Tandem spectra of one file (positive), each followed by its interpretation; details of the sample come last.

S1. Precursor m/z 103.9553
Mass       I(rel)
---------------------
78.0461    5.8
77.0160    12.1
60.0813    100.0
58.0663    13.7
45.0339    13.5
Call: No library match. No confident formula. Retention time: 108.5 min.

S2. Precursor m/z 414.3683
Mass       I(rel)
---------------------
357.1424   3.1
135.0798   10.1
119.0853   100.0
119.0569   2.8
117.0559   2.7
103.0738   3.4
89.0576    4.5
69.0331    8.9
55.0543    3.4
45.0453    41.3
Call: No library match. Formula candidates: C23H48N3O3+ 0.58. If right, neutral C23H47N3O3, [M+H]+. If C23H48N3O3+: fragment formulas: 135.0798 C9H11O+, 119.0853 C9H11+, 69.0331 C4H5O+. Retention time: 108.5 min.

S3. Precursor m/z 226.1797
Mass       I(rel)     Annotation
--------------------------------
226.1797   11.0       C13H24NO2+ precursor
211.0558   18.6
198.2179   17.7
184.1661   21.2
180.1747   20.2       C12H22N+ loss of CH2O2
149.1310   14.0
145.0972   11.5
135.0799   18.7
128.1035   12.1
125.0957   11.9       C8H13O+
124.1126   12.4       C8H14N+
123.1165   16.4       C9H15+
121.0991   12.9
117.0645   12.5
109.1006   29.0       C8H13+
107.0838   37.2
96.0822    34.3
95.0844    100.0      C7H11+
93.0688    32.9       C7H9+
86.0595    30.6       C4H8NO+
83.0870    25.0
83.0507    13.1
81.0695    25.7       C6H9+
71.0852    14.0       C5H11+
69.0699    20.5       C5H9+
55.0549    76.2       C4H7+
43.0553    71.1       C3H7+
43.0201    11.3
Call: Tentative composition C13H24NO2+. (p = 0.83). Retention time: 108.6 min.

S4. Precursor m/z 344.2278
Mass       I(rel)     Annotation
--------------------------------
326.3010   2.0
287.8989   9.3
286.1851   3.0
283.1733   2.1
227.2108   7.8
220.0839   3.5
211.1971   3.6
210.1810   6.2
203.2582   2.7
179.1741   7.0
134.0886   4.3
133.1163   4.0
133.0855   38.3       C6H13O3+
117.0884   2.7
116.0702   9.7
101.0577   9.6
100.1118   8.4
89.0599    100.0      C4H9O2+
88.0729    8.0
87.0447    6.4        C4H7O2+
71.0862    4.6        C5H11+
70.0639    8.0
64.9248    5.7
46.0360    3.8
45.0336    60.2       C2H5O+
Call: Likely heptaethylene glycol, OCCOCCOCCOCCOCCOCCOCCO or a close isomer (C14H30O8, [M+NH4]+). (p = 0.83). Retention time: 108.6 min.
Ranked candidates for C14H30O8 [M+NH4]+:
- 0.49 heptaethylene glycol, OCCOCCOCCOCCOCCOCCOCCO
- 0.51 something else

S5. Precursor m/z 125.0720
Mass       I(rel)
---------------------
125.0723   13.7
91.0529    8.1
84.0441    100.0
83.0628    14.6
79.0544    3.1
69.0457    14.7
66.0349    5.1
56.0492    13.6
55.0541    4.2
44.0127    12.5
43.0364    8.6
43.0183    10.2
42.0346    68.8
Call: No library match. No confident formula. Mass differences fit C2H2O to 83.0628. Small ions: 84.0441 C4H6NO+, 69.0457 C3H5N2+, 66.0349 C4H4N+, 56.0492 C3H6N+, 43.0183 C2H3O+, 42.0346 C2H4N+. Retention time: 108.7 min.

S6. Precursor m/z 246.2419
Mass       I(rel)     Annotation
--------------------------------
246.2420   100.0      C14H32NO2+ precursor
229.1974   1.0
228.2305   29.1       C14H30NO+ loss of H2O
206.0283   3.0
204.7723   2.0
175.1654   0.7
175.1366   8.6
135.1371   1.2
106.0863   0.9
88.0736    17.9
70.0664    6.8
57.0693    13.3       C4H9+
45.0153    9.3
43.0539    5.5        C3H7+
Call: Composition C14H32NO2+; not identified further. This scan alone may not settle the call. (p = 0.96). Retention time: 108.8 min.
Ranked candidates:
- 0.30 Myristic acid, CCCCCCCCCCCCCC(=O)O as [M+NH4]+
- 0.19 2-[decyl(2-hydroxyethyl)amino]ethanol, CCCCCCCCCCN(CCO)CCO as [M+H]+
- 0.51 something else

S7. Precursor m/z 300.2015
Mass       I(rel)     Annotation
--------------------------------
283.2054   2.1
258.8108   2.5
241.1063   12.3
220.1685   2.7
210.1847   6.6
177.1075   3.5
163.1107   4.6        C11H15O+
159.0794   7.8        C11H11O+
133.0859   41.2       C6H13O3+ (piece *CCOCCOCCO)
121.1005   6.1        C9H13+
115.0533   4.0
107.0475   4.9
89.0594    58.5       C4H9O2+ (piece *CCOCCO)
87.0436    8.6        C4H7O2+
84.0429    10.8
72.0446    9.9
45.0339    100.0      C2H5O+
44.0495    5.8
43.0175    5.7        C2H3O+
Call: [M+NH4]+ of C12H26O7, probably Hexaethylene glycol, OCCOCCOCCOCCOCCOCCO. (p = 0.87). Retention time: 108.9 min.
Ranked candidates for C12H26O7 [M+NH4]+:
- 0.87 Hexaethylene glycol, OCCOCCOCCOCCOCCOCCO
- 0.13 something else

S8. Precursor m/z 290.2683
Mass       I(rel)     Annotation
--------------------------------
290.2690   100.0      C16H36NO3+ precursor
272.2584   3.2
254.2299   6.4
243.2512   5.1
242.2475   84.5       C15H32NO+ loss of CH4O2
232.1019   2.5
214.0253   5.9
207.1384   3.5
202.0171   5.2
139.1098   5.6
139.0967   6.6
122.0815   44.2       C4H12NO3+
118.0850   14.4       C5H12NO2+
104.0697   3.4        C4H10NO2+
100.1112   5.1        C6H14N+
93.0681    4.1
88.0755    28.2       C4H10NO+
86.0560    3.4
83.0841    8.3
74.0601    43.4       C3H8NO+
73.0929    4.2
71.0854    13.3       C5H11+
58.0655    30.3       C3H8N+
57.0703    3.4        C4H9+
56.0512    21.4
44.0493    7.8        C2H6N+
Call: Tentatively N,N-bis(2-hydroxyethyl)dodecan-1-amine oxide, CCCCCCCCCCCC[N+]([O-])(CCO)CCO or a related isomer (C16H35NO3, [M+H]+). Class: Organonitrogen compounds. (p = 0.51). Retention time: 108.9 min.
Ranked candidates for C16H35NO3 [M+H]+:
- 0.30 N,N-bis(2-hydroxyethyl)dodecan-1-amine oxide, CCCCCCCCCCCC[N+]([O-])(CCO)CCO
- 0.70 something else

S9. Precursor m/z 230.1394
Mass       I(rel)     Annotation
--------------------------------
230.1396   100.0      C12H16N5+ precursor
212.2401   1.3
189.1116   3.1
172.0840   1.7
149.0789   3.3
148.0847   8.0
131.0574   1.9
124.0860   43.8       C6H10N3+
121.0742   1.5
109.1005   2.6        C8H13+
107.0606   15.0       C6H7N2+
96.0879    5.4
85.1025    1.0
82.0653    15.0       C5H8N+
69.0699    5.3        C5H9+
62.0603    4.9
58.0650    6.6        C3H8N+
55.0525    4.4
43.0552    4.7        C3H7+
42.0350    11.6
Call: Composition C12H16N5+; not identified further. Class: Diazines. This scan alone may not settle the call. (p = 0.98). Retention time: 109.1 min.

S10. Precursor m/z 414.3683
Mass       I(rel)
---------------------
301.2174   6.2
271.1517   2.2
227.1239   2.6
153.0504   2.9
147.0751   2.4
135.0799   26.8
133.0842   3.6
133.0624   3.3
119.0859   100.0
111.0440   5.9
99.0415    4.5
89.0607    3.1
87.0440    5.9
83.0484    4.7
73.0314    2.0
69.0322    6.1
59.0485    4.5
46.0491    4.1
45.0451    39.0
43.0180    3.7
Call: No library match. Formula candidates: C23H48N3O3+ 0.34. Small ions: 119.0859 C9H11+, 87.0440 C4H7O2+. Retention time: 109.1 min.

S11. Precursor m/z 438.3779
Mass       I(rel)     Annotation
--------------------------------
421.3389   2.8
391.3036   6.4
376.3127   5.0
275.1607   7.9
265.2280   2.7
239.2202   2.5
239.1476   100.0      C10H23O6+
210.1827   15.7
195.1218   16.5       C8H19O5+
166.1738   4.3
166.1621   6.0
151.0951   17.2
133.0868   64.9
99.0423    9.3
89.0603    48.1
74.0964    6.0
45.0434    30.7
45.0339    34.4       C2H5O+
Call: Tentatively 2-[2-[2-[2-(2-tridecoxyethoxy)ethoxy]ethoxy]ethoxy]ethanol, CCCCCCCCCCCCCOCCOCCOCCOCCOCCO or a related isomer (C23H48O6, [M+NH4]+). (p = 0.51). Retention time: 109.1 min.
Ranked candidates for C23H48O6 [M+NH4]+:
- 0.18 2-[2-[2-[2-(2-tridecoxyethoxy)ethoxy]ethoxy]ethoxy]ethanol, CCCCCCCCCCCCCOCCOCCOCCOCCOCCO
- 0.05 CCCCCCCCCCCC(C)OCCOCCOCCOCCOCCO (in silico)
- 0.77 something else

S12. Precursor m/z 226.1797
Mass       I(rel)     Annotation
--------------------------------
198.1831   23.2
197.1612   14.1
190.1557   27.5
181.1710   27.3
180.1727   52.3
173.1315   37.9       C13H17+ loss of 2 H2O + NH3
163.1452   17.1
149.1337   18.9
131.0831   16.3
121.0996   50.9
119.0868   21.6
110.0950   42.7
107.0847   81.1       C8H11+
100.0758   18.6       C5H10NO+
97.0642    33.2       C6H9O+
95.0855    33.8       C7H11+
93.0686    51.3
85.0663    22.6
81.0703    100.0      C6H9+
72.0798    21.8       C4H10N+
70.0665    15.2
68.0488    56.9       C4H6N+
67.0543    52.4       C5H7+
57.0709    72.2       C4H9+
57.0332    73.3       C3H5O+
56.0503    31.1       C3H6N+
55.0544    71.4       C4H7+
53.0393    42.8       C4H5+
Call: Tentative composition C13H24NO2+. (p = 0.84). Retention time: 109.2 min.

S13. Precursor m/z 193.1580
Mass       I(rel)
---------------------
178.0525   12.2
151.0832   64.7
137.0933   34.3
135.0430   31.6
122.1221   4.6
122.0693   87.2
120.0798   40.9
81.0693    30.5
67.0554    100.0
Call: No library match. No confident formula. Small ions: 81.0693 C6H9+, 67.0554 C5H7+. Retention time: 109.3 min.

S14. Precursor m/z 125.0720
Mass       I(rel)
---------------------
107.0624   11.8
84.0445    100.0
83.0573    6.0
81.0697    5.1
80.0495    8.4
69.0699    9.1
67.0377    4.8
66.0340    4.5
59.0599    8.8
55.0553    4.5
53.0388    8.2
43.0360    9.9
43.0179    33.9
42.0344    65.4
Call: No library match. No confident formula. Mass differences fit H2O to 107.0624. Small ions: 84.0445 C4H6NO+, 81.0697 C6H9+, 80.0495 C5H6N+, 69.0699 C5H9+, 59.0599 C2H7N2+, 53.0388 C4H5+, 43.0179 C2H3O+, 42.0344 C2H4N+. Retention time: 109.3 min.

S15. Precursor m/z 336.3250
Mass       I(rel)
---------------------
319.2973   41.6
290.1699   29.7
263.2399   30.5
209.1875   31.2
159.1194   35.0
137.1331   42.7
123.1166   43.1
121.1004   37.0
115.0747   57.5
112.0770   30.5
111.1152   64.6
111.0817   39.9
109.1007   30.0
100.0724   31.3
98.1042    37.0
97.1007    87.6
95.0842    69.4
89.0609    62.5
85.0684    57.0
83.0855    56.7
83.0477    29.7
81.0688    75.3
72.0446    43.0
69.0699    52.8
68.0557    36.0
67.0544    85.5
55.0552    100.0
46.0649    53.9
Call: Tentative composition C22H42NO+. Retention time: 109.4 min.

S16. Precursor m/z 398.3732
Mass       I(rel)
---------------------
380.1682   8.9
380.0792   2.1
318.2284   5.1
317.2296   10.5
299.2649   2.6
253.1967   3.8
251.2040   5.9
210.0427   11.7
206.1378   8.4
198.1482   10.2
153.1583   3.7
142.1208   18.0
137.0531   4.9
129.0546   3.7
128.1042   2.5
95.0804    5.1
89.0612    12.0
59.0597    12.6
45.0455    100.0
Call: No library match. Formula candidates: C23H48N3O2+ 0.10. Small ions: 59.0597 C2H7N2+. Retention time: 109.4 min.

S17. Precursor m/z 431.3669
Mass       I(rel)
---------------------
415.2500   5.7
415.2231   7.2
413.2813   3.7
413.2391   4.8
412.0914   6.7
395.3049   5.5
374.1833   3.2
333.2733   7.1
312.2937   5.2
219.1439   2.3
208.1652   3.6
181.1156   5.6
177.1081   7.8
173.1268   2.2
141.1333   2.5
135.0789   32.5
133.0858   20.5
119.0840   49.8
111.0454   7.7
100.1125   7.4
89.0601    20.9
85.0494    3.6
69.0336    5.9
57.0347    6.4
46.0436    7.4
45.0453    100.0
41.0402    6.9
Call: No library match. No confident formula. Small ions: 100.1125 C6H14N+, 89.0601 C4H9O2+, 57.0347 C3H5O+. Retention time: 109.4 min.

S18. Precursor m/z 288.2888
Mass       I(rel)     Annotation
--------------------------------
288.2914   100.0      C17H38NO2+ precursor
270.2812   11.0
268.1080   2.7
243.0877   11.4
242.2456   1.7
227.1971   8.9
137.0980   4.9
117.0730   2.9
116.0665   2.8
106.1238   1.4
106.0865   45.4       C4H12NO2+
102.0537   21.9
100.0735   5.7
88.0745    6.2        C4H10NO+
83.0861    10.2       C6H11+
72.0526    15.6
71.0830    1.9
71.0669    3.1
70.0657    6.2        C4H8N+
57.0691    6.3        C4H9+
45.0445    5.7
44.0491    12.3       C2H6N+
43.0539    1.5
Call: Composition C17H38NO2+; not identified further. (p = 0.94). Retention time: 109.6 min.
Ranked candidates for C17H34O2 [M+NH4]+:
- 0.29 Methyl hexadecanoate, CCCCCCCCCCCCCCCC(=O)OC
- 0.05 FA 17:0, CCCCCCCCCCCCCCCCC(=O)O
- 0.66 something else

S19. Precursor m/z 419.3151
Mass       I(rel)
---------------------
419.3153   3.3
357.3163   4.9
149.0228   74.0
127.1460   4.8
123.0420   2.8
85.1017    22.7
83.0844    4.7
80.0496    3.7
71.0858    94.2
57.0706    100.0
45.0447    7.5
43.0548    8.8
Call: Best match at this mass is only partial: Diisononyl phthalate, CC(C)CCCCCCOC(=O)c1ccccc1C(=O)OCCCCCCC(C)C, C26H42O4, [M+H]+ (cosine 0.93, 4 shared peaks). Formula candidates: C26H43O4+ 0.87. If C26H43O4+: main product ions: 357.3163 C25H41O+, 149.0228 C8H5O3+, 85.1017 C6H13+, 83.0844 C6H11+, 71.0858 C5H11+, 57.0706 C4H9+, 43.0548 C3H7+. Retention time: 109.6 min.

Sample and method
Sample origin: Homo sapiens
Instrument: 6545 Q-TOF LC/MS
Study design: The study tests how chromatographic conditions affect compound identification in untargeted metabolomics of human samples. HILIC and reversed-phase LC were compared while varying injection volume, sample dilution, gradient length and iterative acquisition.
Dose: 20 uL injection
Title: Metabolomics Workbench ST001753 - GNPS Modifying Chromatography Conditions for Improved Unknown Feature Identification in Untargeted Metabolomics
